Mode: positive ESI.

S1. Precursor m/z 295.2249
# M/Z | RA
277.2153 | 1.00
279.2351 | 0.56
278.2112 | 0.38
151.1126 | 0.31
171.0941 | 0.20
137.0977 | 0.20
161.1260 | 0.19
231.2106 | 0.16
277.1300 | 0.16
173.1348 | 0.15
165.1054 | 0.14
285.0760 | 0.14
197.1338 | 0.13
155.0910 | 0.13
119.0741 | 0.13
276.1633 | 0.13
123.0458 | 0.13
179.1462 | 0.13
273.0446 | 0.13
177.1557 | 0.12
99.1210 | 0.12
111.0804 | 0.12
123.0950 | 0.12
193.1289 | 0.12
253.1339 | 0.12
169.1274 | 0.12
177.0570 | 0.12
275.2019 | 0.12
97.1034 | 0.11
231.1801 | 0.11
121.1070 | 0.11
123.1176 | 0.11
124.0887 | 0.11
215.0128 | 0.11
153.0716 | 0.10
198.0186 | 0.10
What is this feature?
Tentative composition C18H31O3+. Much of the strong signal is not assigned to this ion. Retention time: 280 s.

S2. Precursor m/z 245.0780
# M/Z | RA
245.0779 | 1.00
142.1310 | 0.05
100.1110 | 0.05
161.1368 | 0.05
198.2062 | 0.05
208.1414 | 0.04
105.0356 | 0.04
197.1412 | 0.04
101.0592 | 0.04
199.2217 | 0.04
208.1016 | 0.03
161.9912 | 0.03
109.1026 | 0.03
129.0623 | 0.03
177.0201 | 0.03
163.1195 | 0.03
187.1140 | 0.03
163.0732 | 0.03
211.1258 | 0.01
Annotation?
The ion is C12H14NaO4+. Another ion of the same compound would help confirm this. Retention time: 281 s.

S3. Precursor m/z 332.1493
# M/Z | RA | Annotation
165.0547 | 1.00 | C9H9O3+
149.0595 | 0.98 | C9H9O2+
150.0635 | 0.13 | 
166.0591 | 0.10 | 
105.0340 | 0.08 | C7H5O+
121.0251 | 0.04 | 
297.2304 | 0.04 | 
245.0647 | 0.03 | 
279.2357 | 0.03 | 
167.0608 | 0.03 | 
Best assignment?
Tentative composition C18H22NO5+. This scan alone may not settle the call. Confidence 0.86. Retention time: 281 s.

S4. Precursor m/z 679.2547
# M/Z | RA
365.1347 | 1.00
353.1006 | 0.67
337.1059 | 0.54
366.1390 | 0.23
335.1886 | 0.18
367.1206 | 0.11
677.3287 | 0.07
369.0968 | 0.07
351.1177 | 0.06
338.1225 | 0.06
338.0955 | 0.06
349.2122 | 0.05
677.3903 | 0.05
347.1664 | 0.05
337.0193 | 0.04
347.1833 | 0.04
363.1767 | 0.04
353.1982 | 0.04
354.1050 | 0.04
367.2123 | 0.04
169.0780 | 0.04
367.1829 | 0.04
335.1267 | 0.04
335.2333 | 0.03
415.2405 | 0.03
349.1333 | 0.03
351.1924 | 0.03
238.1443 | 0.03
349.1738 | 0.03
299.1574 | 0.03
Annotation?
Tentative formulas, best first: C33H43O15+ (90% of fragment height). Retention time: 282 s.

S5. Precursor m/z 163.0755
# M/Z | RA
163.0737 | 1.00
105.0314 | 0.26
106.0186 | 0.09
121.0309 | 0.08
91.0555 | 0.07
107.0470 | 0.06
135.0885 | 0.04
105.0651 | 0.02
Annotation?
Tentative composition C10H11O2+. This scan alone may not settle the call. Retention time: 282 s.

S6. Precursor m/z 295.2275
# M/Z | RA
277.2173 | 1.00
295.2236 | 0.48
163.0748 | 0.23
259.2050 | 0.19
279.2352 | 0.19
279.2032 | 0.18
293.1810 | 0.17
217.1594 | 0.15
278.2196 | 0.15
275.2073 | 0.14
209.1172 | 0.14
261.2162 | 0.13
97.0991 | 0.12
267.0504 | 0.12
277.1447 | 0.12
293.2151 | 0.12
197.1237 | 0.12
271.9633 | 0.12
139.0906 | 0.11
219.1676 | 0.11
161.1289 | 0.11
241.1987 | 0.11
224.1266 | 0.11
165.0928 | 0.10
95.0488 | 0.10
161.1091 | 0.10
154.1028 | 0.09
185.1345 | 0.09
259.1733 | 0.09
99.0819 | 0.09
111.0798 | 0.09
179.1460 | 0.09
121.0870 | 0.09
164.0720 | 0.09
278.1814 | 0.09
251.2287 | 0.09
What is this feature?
Tentative composition C18H31O3+. Retention time: 283 s.

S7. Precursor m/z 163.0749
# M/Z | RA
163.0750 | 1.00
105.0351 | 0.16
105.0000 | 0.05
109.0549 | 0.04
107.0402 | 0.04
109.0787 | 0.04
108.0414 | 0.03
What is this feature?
Tentative composition C10H11O2+. May be an in-source fragment. Retention time: 284 s.

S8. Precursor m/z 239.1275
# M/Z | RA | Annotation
163.0752 | 1.00 | C10H11O2+ (C3H8O2 lost)
105.0364 | 0.23 | 
164.0714 | 0.12 | 
117.0933 | 0.06 | 
163.0378 | 0.05 | 
106.0392 | 0.04 | 
Which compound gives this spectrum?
Ion C13H19O4+, likely [M+H]+ of C13H18O4; structure open. Likely class: Benzene and substituted derivatives. This scan alone may not settle the call. Confidence 0.93. Retention time: 285 s.
Structure candidates for C13H18O4 [M+H]+, most likely first: 1-(2-hydroxypropoxy)propan-2-yl benzoate, CC(O)COCC(C)OC(=O)c1ccccc1, p=0.17; 1-(1-hydroxypropan-2-yloxy)propan-2-yl benzoate, CC(CO)OCC(C)OC(=O)c1ccccc1, p=0.08; 2-(2-hydroxypropoxy)propyl benzoate, CC(O)COC(C)COC(=O)c1ccccc1, p=0.08; 3-(3-hydroxypropoxy)propyl benzoate, O=C(OCCCOCCCO)c1ccccc1, p=0.05; 2-(1-hydroxypropan-2-yloxy)propyl benzoate, CC(CO)OC(C)COC(=O)c1ccccc1, p=0.04; not listed, p=0.58

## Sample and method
Organism: Homo sapiens
Mass spectrometer: maXis
Extract: 80% methanol
Method: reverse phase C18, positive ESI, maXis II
Material: skin swab
Treatment: decomposition of donor body outdoors
Clinical group: deceased
Dataset: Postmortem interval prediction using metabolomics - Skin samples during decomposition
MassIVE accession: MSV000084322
